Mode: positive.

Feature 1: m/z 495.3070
495.3070;0.03
327.2908;0.03
229.0460;0.05 C6H14O7P+
173.0208;0.11 C3H10O6P+
156.0145;0.03
155.0101;1.00 C3H8O5P+
124.0395;0.05
123.0791;0.03
123.0415;0.04
109.1004;0.02
107.0834;0.02
98.9846;0.38 H4O4P+
95.0864;0.05 C7H11+
ID: Tentatively the lipid LPG O-18:2 (C24H47O8P, [M+H]+). Estimated probability 0.58. Elutes at 425 s.

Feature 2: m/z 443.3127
206.1256;0.03
205.1221;0.25 C13H17O2+
192.1097;0.06
191.1060;0.37 C12H15O2+
177.0901;0.12 C11H13O2+
165.0922;0.05 C10H13O2+
163.1107;0.03
159.1156;0.03
152.0778;0.11
151.0749;1.00 C9H11O2+
149.1325;0.04
149.0957;0.16 C10H13O+
135.1172;0.03
123.0800;0.05 C8H11O+
123.0413;0.04
121.0999;0.03
109.1001;0.04
95.0858;0.05 C7H11+
ID: Tentatively CC(=CCCC1(C)CCc2c(C)c(O)cc(C)c2O1)CCC=C(C)CCCC(C)C(=O)O or a related isomer (C28H42O4, [M+H]+). Estimated probability 0.52. Elutes at 468 s.
Structure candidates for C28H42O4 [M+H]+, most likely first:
  CC(=CCCC1(C)CCc2c(C)c(O)cc(C)c2O1)CCC=C(C)CCCC(C)C(=O)O, p=0.08
  COc1cc(C)c2c(c1)CCC(C)(CCC=C(C)CCC=C(C)CCCC(C)C(=O)O)O2, p=0.08
  CC(=CCCC1(C)CCc2cc(O)c(C)c(C)c2O1)CCC=C(C)CCCC(C)C(=O)O (in silico), p=0.07
  COC(=O)C(C)CCCC(C)=CCCC(C)=CCCC1(C)CCc2cc(O)cc(C)c2O1, p=0.04
  not listed, p=0.73

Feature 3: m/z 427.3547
295.1478;0.11
255.1181;0.08
223.0925;0.10
205.1210;0.20 C13H17O2+
197.0767;0.08
193.0815;0.08
191.1045;0.14
181.0823;0.08
177.0895;0.18
166.0932;0.18
165.0908;1.00 C10H13O2+
163.1103;0.09
149.0961;0.12 C10H13O+
137.0956;0.15 C9H13O+
123.1156;0.08 C9H15+
123.0802;0.09 C8H11O+
123.0417;0.18
69.0700;0.10 C5H9+
ID: Ion formula probably C29H47O2+. Estimated probability 0.56. Elutes at 495 s.
Structure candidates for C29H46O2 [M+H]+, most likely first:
  CC(C)=CCCC(C)=CCCC(C)CCCC1(C)CCc2c(C)c(O)c(C)c(C)c2O1, p=0.09
  Cc1c(C)c2c(c(C)c1O)CCC(C)(CCCC(C)CC=CC(C)C=CCC(C)C)O2, p=0.03
  not listed, p=0.88

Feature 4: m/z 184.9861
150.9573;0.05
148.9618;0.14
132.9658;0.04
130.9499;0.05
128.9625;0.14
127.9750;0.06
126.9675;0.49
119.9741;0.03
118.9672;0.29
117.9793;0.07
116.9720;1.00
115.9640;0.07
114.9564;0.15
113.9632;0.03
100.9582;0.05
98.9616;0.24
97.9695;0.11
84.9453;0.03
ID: Reads as inorganic or metal-containing ion. Estimated probability 0.80. Elutes at 738 s.

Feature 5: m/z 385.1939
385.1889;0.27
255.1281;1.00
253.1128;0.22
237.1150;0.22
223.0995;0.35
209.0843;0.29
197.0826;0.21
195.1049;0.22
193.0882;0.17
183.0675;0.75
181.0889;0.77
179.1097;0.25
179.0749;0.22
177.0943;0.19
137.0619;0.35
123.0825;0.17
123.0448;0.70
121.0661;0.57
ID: Candidate ion formulas, none certain: C22H29N2O2S+ 0.15. Elutes at 641 s.

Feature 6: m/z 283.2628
247.2396;0.28
177.1642;0.32
167.1423;0.28 C11H19O+
163.1485;0.40
153.1268;0.41 C10H17O+
149.1315;0.93 C11H17+
135.1155;0.86 C10H15+
121.0995;1.00
111.0800;0.52 C7H11O+
109.1011;0.65 C8H13+
107.0850;0.88 C8H11+
97.1008;0.69 C7H13+
97.0646;0.58 C6H9O+
95.0860;0.78 C7H11+
93.0694;0.83 C7H9+
83.0856;0.76 C6H11+
81.0706;0.40 C6H9+
69.0697;0.41 C5H9+
ID: Likely formula C18H34O2 ([M+H]+, ion C18H35O2+). Likely class: Fatty Acyls. Estimated probability 0.86. Elutes at 429 s.

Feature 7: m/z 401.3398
399.1977;0.08
267.1181;0.09
255.1183;0.19
207.0956;0.07
197.0764;0.14
193.0843;0.11
191.1075;0.07 C12H15O2+
183.0624;0.12
181.0830;0.10
177.0911;0.26 C11H13O2+
163.0739;0.14
151.0758;0.07 C9H11O2+
139.0717;0.07
138.0635;0.14
137.0948;0.08 C9H13O+
137.0588;1.00 C8H9O2+
123.0807;0.14 C8H11O+
123.0418;0.11
ID: Ion formula probably C27H45O2+. This scan alone may not settle the call. Estimated probability 0.69. Elutes at 502 s.

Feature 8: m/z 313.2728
163.1473;0.26 C12H19+
161.1317;0.22 C12H17+
149.1322;0.25 C11H17+
147.1162;0.31 C11H15+
135.1168;0.41 C10H15+
133.1003;0.47 C10H13+
123.1160;0.25 C9H15+
121.1009;0.49 C9H13+
119.0853;0.32 C9H11+
109.1007;0.60 C8H13+
107.0853;0.48 C8H11+
105.0701;0.24 C8H9+
97.1009;0.29 C7H13+
95.0856;1.00 C7H11+
93.0700;0.40 C7H9+
91.0538;0.24 C7H7+
83.0853;0.42 C6H11+
81.0699;0.63 C6H9+
ID: Likely formula C19H36O3 ([M+H]+, ion C19H37O3+). Estimated probability 0.79. Elutes at 459 s.

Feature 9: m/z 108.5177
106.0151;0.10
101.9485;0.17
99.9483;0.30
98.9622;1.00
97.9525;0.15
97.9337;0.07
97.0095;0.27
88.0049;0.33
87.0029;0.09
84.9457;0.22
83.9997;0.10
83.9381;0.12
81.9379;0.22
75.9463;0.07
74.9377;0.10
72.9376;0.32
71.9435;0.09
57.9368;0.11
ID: Reads as inorganic or metal-containing ion. Estimated probability 0.80. Elutes at 738 s.

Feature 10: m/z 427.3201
237.1098;0.08
223.0934;0.08
209.0766;0.09
189.1276;0.46 C13H17O+
176.1160;0.15
175.1114;1.00 C12H15O+
161.1306;0.10
161.0957;0.23 C11H13O+
151.0760;0.10 C9H11O2+
149.0948;0.19 C10H13O+
135.1161;0.11 C10H15+
135.0800;0.41 C9H11O+
123.0790;0.09
123.0411;0.18
121.1016;0.11 C9H13+
109.1014;0.09 C8H13+
95.0845;0.12 C7H11+
85.0279;0.11 C4H5O2+
ID: Ion formula probably C28H43O3+. This scan alone may not settle the call. Estimated probability 0.61. Elutes at 422 s.

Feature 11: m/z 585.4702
567.4606;0.11 C34H63O6+
297.2413;0.25 C18H33O3+
280.2336;0.18
279.2313;1.00 C18H31O2+
261.2202;0.29 C18H29O+
253.2160;0.09 C16H29O2+
243.2094;0.06 C18H27+
235.2054;0.08 C16H27O+
217.1945;0.08 C16H25+
165.1262;0.06 C11H17O+
161.1320;0.09 C12H17+
147.1161;0.07 C11H15+
137.1324;0.08 C10H17+
135.1154;0.09
123.1162;0.08 C9H15+
109.1011;0.15 C8H13+
95.0849;0.10 C7H11+
81.0699;0.08 C6H9+
ID: Ion formula probably C34H65O7+. Elutes at 446 s.

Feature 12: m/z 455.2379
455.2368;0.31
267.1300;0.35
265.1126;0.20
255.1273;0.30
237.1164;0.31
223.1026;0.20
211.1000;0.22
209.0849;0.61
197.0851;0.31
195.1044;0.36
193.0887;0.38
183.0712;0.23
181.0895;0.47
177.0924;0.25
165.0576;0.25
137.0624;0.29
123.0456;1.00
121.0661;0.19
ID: Candidate ion formulas, none certain: C26H35N2O3S+ 0.09. Elutes at 712 s.

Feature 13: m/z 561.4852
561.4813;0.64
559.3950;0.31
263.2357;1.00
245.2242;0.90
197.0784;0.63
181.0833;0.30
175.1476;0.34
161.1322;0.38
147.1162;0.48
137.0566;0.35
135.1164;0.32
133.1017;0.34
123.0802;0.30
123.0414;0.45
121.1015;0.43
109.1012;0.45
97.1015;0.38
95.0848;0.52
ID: Low-mass fragments fit 133.1017 C10H13+, 121.1015 C9H13+, 97.1015 C7H13+. Elutes at 484 s.

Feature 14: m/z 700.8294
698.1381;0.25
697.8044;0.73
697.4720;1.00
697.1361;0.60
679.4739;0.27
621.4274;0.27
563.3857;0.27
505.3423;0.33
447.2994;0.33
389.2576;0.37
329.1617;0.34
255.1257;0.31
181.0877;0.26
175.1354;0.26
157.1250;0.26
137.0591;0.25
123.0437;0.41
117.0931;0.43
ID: Unknown. Elutes at 600 s.

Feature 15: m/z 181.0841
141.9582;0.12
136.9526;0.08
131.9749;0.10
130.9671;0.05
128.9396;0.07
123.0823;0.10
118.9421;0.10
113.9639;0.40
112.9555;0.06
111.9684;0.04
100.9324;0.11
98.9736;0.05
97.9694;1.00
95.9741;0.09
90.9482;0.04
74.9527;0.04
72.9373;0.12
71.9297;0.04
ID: Reads as inorganic or metal-containing ion. Estimated probability 0.80. Elutes at 746 s.

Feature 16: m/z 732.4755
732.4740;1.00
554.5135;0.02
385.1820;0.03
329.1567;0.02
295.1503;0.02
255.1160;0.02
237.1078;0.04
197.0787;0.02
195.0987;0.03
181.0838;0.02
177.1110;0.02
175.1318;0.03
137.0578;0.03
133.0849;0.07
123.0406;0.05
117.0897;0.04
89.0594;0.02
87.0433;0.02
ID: Low-mass fragments fit 89.0594 C4H9O2+, 87.0433 C4H7O2+. Possible markers: 89.0594 (polyethylene glycol unit). Elutes at 556 s.

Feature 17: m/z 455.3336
455.3323;1.00 C24H48NaO6+ precursor
295.1555;0.04
209.0796;0.06
193.0830;0.06
187.1444;0.03
183.0617;0.04 C7H12NaO4+
181.0854;0.04
165.0914;0.04 C10H13O2+
161.1329;0.03 C12H17+
149.0973;0.07 C10H13O+
147.1168;0.04 C11H15+
137.0589;0.04
123.1181;0.03 C9H15+
123.0805;0.04 C8H11O+
123.0419;0.08 C5H8NaO2+
115.0363;0.16 C3H8NaO3+
109.0998;0.05
109.0618;0.04 C5H10NaO+
ID: Ion formula probably C24H48NaO6+. This scan alone may not settle the call. Estimated probability 0.68. Elutes at 437 s.

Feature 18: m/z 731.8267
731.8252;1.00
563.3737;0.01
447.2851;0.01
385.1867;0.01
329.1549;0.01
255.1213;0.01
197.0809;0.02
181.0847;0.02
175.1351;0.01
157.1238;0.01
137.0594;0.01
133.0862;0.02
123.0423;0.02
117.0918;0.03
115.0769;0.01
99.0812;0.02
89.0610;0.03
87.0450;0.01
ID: Low-mass fragments fit 157.1238 C9H17O2+, 115.0769 C6H11O2+, 89.0610 C4H9O2+, 87.0450 C4H7O2+. Possible markers: 89.0610 (polyethylene glycol unit). Elutes at 593 s.

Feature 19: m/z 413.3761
223.0923;0.11
209.0785;0.15
203.1426;0.08 C14H19O+
197.0771;0.07
193.0818;0.08
190.1293;0.09
189.1266;0.55 C13H17O+
181.0810;0.07
179.0672;0.07
175.1132;0.09 C12H15O+
174.1024;0.13
150.0975;0.11
149.0953;1.00 C10H13O+
123.1153;0.08
123.0406;0.11
121.1027;0.09 C9H13+
109.1012;0.12 C8H13+
91.0532;0.07 C7H7+
ID: [M+H-H2O]+ of C29H50O2; probably alpha-Tocopherol, Cc1c(C)c2c(c(C)c1O)CCC(C)(CCCC(C)CCCC(C)CCCC(C)C)O2 or a near isomer. This scan alone may not settle the call. Estimated probability 0.86. Elutes at 479 s.
Structure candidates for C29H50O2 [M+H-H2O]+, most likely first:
  alpha-Tocopherol, Cc1c(C)c2c(c(C)c1O)CCC(C)(CCCC(C)CCCC(C)CCCC(C)C)O2, p=0.86
  not listed, p=0.14

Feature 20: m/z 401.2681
206.1254;0.03
205.1215;0.20 C13H17O2+
192.1107;0.07
191.1067;0.38 C12H15O2+
178.0939;0.03
177.1264;0.04
177.0911;0.10 C11H13O2+
175.1115;0.03
152.0785;0.12
151.0749;1.00 C9H11O2+
149.1350;0.04
135.1162;0.05 C10H15+
135.0821;0.02
123.1143;0.03
123.0808;0.05 C8H11O+
123.0419;0.04
107.0859;0.05 C8H11+
95.0859;0.03
ID: Tentatively 11'-carboxy-gamma-tocotrienol, CC(=CCCC1(C)CCc2cc(O)c(C)c(C)c2O1)CCC=C(C)CCC(=O)O (C25H36O4, [M+H]+). Estimated probability 0.56. Elutes at 426 s.
Structure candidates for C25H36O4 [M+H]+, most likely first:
  11'-carboxy-gamma-tocotrienol, CC(=CCCC1(C)CCc2cc(O)c(C)c(C)c2O1)CCC=C(C)CCC(=O)O, p=0.56
  not listed, p=0.44

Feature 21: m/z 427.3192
313.2794;0.11
235.1305;0.12
205.1208;0.12 C13H17O2+
195.1004;0.11 C11H15O3+
192.1093;0.11
191.1059;0.34 C12H15O2+
165.0914;0.10 C10H13O2+
163.0738;0.11
153.0904;0.10 C9H13O2+
152.0781;0.15
151.0751;1.00 C9H11O2+
147.1166;0.12 C11H15+
137.0572;0.11
123.0799;0.24 C8H11O+
123.0408;0.10
121.1006;0.10 C9H13+
112.9995;0.10
109.0634;0.11 C7H9O+
ID: Ion formula probably C28H43O3+. This scan alone may not settle the call. Estimated probability 0.87. Elutes at 435 s.

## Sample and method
Source: Mus musculus
MS platform: maXis
Study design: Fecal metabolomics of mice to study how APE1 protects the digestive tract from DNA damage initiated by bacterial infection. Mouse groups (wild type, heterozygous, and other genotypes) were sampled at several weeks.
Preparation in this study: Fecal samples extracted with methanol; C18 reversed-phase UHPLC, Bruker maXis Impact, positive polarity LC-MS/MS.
Extract: methanol
Method: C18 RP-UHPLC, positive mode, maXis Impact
Material: feces
Study: SEED Mouse Fecal
